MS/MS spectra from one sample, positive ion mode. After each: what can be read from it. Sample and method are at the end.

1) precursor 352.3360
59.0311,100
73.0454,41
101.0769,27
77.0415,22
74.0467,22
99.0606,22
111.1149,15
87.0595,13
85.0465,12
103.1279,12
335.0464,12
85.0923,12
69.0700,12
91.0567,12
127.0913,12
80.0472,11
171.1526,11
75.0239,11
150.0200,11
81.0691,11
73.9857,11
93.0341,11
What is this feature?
Fragments with one fitting formula: 111.1149 C8H15+, 81.0691 C6H9+, 69.0700 C5H9+. RT 5.8 min.

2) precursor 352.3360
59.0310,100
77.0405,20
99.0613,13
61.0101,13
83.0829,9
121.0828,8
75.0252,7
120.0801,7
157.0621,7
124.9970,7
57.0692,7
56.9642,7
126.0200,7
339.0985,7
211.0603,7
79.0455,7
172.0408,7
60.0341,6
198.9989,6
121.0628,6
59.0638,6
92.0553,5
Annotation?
Fragments with one fitting formula: 120.0801 C8H10N+, 57.0692 C4H9+. RT 5.8 min.

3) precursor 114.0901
55.0532,100 = C4H7+ loss of C2H5NO
69.0699,98 = C5H9+ loss of CH3NO
80.0479,54 = C5H6N+ loss of CH6O
79.0531,51 = C6H7+ loss of H2O + NH3
77.0384,49
57.9413,49
55.0155,49
98.1133,16
55.0859,5
69.1034,4
77.0630,3
57.9859,2
Annotation?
Likely formula C6H11NO ([M+H]+, ion C6H12NO+). Estimated probability 0.83. RT 5.9 min.
Structure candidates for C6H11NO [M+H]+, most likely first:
  Caprolactam, OC1=NCCCCC1 (17%)
  Cyclohexanone oxime, ON=C1CCCCC1 (4%)
  N-(2,2-dimethylbut-3-enylidene)hydroxylamine, C=CC(C)(C)C=NO (3%)
  other (76%)

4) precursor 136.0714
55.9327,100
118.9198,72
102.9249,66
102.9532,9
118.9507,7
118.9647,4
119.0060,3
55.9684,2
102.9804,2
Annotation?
Tentative composition C6H11NNaO+. This ion alone may not settle the call. Much of the strong signal is not assigned to this ion. RT 5.9 min.

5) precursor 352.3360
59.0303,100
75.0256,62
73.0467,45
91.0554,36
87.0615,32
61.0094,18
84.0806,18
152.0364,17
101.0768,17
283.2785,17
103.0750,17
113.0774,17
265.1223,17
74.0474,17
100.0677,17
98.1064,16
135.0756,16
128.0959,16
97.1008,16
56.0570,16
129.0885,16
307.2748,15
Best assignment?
Fragments with one fitting formula: 103.0750 C5H11O2+, 97.1008 C7H13+, 84.0806 C5H10N+. Commonly read as 84.0806 (lysine or pipecolate immonium), though other structures fit. RT 5.9 min.

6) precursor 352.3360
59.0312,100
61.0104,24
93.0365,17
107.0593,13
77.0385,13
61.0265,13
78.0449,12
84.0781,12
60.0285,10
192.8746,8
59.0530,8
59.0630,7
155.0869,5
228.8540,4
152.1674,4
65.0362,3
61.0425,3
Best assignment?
Fragments with one fitting formula: 107.0593 C6H7N2+, 77.0385 C6H5+. RT 5.9 min.

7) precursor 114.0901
55.0179,100 = C3H3O+ loss of C3H9N
55.0547,63 = C4H7+ loss of C2H5NO
59.9294,52
82.0643,51 = C5H8N+ loss of CH4O
68.0475,38
74.0811,12
72.0428,10 = C3H6NO+ loss of C3H6
56.9923,6
59.9509,5
82.1034,3
Annotation?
Likely formula C6H11NO ([M+H]+, ion C6H12NO+). Estimated probability 0.87. RT 5.9 min.
Structure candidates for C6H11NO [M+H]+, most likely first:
  5,5-dimethyl-1-pyrroline N-oxide, CC1(C)CCC=[N+]1[O-] (7%)
  (NE)-N-[(E)-3-methylpent-3-en-2-ylidene]hydroxylamine, CC=C(C)C(C)=NO (3%)
  other (90%)

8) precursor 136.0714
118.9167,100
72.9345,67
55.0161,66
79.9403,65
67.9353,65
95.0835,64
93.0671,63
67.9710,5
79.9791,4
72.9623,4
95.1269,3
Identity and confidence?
Tentative composition C6H11NNaO+. This ion alone may not settle the call. Much of the strong signal is not assigned to this ion. RT 5.9 min.

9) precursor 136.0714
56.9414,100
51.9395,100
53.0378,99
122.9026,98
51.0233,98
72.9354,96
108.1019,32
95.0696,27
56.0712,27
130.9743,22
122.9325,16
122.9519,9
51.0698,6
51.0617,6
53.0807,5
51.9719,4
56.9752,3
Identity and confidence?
Tentative composition C6H11NNaO+. This ion alone may not settle the call. Much of the strong signal is not assigned to this ion. RT 5.9 min.

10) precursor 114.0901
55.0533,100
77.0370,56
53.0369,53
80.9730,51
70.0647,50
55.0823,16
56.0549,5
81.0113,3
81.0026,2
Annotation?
Likely formula C6H11NO ([M+H]+, ion C6H12NO+). Much of the strong signal is not assigned to this ion. RT 6.0 min.

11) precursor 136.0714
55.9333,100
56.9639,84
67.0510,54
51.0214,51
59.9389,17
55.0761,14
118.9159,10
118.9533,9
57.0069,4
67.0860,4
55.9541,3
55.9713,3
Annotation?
Tentative composition C6H11NNaO+. This ion alone may not settle the call. Much of the strong signal is not assigned to this ion. RT 6.0 min.

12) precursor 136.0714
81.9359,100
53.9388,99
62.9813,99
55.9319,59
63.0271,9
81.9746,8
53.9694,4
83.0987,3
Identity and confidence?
Tentative composition C6H11NNaO+. This ion alone may not settle the call. Much of the strong signal is not assigned to this ion. RT 6.0 min.

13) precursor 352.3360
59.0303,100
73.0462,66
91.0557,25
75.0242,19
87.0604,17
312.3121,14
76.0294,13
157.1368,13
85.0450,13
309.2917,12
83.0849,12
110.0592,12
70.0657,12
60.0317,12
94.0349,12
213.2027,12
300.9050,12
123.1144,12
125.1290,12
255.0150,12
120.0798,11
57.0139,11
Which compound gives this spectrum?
Fragments with one fitting formula: 120.0798 C8H10N+, 83.0849 C6H11+. RT 6.0 min.

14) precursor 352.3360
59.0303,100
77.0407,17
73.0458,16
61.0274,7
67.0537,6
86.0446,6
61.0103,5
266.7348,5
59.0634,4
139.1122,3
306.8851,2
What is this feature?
Fragments with one fitting formula: 67.0537 C5H7+, 61.0274 C2H5O2+. RT 6.0 min.

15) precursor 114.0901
79.0532,100 = C6H7+ loss of H2O + NH3
114.0901,92 = C6H12NO+ (precursor)
55.0535,34 = C4H7+ loss of C2H5NO
97.0826,30
96.0777,29
56.0552,27
69.0685,20 = C5H9+ loss of CH3NO
53.0387,15 = C4H5+ loss of C2H7NO
70.0666,15
72.0800,15 = C4H10N+ loss of C2H2O
81.0570,15
68.0503,15
76.0311,14
55.9323,14
97.0617,14
79.0897,5
55.0852,3
What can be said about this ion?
Likely formula C6H11NO ([M+H]+, ion C6H12NO+). Estimated probability 0.90. RT 6.1 min.
Structure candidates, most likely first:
  Caprolactam, OC1=NCCCCC1 as [M+H]+ (28%)
  Leucine, CC(C)CC(N)C(=O)O as [M+H-H2O]+ (7%)
  Cyclohexanone oxime, ON=C1CCCCC1 as [M+H]+ (5%)
  other (60%)

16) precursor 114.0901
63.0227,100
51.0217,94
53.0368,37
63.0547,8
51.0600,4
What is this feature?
Ion formula C6H12NO+; adduct and structure open. Much of the strong signal is not assigned to this ion. RT 6.1 min.

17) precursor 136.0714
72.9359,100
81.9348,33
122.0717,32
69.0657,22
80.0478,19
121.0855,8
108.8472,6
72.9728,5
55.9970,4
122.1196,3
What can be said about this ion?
Tentative composition C6H11NNaO+. This ion alone may not settle the call. Much of the strong signal is not assigned to this ion. RT 6.1 min.

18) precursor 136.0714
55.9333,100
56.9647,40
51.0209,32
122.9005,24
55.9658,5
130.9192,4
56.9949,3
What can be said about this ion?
Tentative composition C6H11NNaO+. This ion alone may not settle the call. Much of the strong signal is not assigned to this ion. RT 6.1 min.

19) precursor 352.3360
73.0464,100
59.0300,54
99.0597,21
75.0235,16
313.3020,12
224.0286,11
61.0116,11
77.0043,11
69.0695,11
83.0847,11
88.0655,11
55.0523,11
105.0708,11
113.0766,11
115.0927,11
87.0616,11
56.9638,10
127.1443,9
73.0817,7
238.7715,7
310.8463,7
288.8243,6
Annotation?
Fragments with one fitting formula: 83.0847 C6H11+, 69.0695 C5H9+. RT 6.1 min.

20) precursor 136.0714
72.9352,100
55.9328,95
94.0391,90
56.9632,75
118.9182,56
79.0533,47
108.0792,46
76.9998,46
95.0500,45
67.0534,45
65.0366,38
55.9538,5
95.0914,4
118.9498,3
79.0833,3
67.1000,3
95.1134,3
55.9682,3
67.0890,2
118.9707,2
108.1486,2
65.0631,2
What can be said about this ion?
Tentative composition C6H11NNaO+. This ion alone may not settle the call. RT 6.1 min.

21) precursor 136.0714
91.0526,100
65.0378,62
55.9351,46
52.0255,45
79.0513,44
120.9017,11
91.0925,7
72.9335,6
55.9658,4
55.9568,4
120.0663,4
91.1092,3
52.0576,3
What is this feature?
Tentative composition C6H11NNaO+. This ion alone may not settle the call. RT 6.2 min.

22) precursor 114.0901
55.0542,100 = C4H7+ loss of C2H5NO
114.0893,87 = C6H12NO+ (precursor)
69.0695,75 = C5H9+ loss of CH3NO
96.0782,34
79.0532,31 = C6H7+ loss of H2O + NH3
72.9373,26
60.9851,24
86.0948,24 = C5H12N+ loss of CO
56.9639,24
70.0669,24
86.0567,23
55.9332,15
55.0845,7
79.1122,7
97.1280,5
58.0893,4
72.9737,3
70.1013,3
Annotation?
Likely formula C6H11NO ([M+H]+, ion C6H12NO+). Estimated probability 0.81. RT 6.2 min.
Structure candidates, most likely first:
  Caprolactam, OC1=NCCCCC1 as [M+H]+ (11%)
  Leucine, CC(C)CC(N)C(=O)O as [M+H-H2O]+ (6%)
  Cyclohexanone oxime, ON=C1CCCCC1 as [M+H]+ (3%)
  other (80%)

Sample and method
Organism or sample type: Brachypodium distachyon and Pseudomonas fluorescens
Mass spectrometer: 6520 Quadrupole Time-of-Flight LC/MS
Study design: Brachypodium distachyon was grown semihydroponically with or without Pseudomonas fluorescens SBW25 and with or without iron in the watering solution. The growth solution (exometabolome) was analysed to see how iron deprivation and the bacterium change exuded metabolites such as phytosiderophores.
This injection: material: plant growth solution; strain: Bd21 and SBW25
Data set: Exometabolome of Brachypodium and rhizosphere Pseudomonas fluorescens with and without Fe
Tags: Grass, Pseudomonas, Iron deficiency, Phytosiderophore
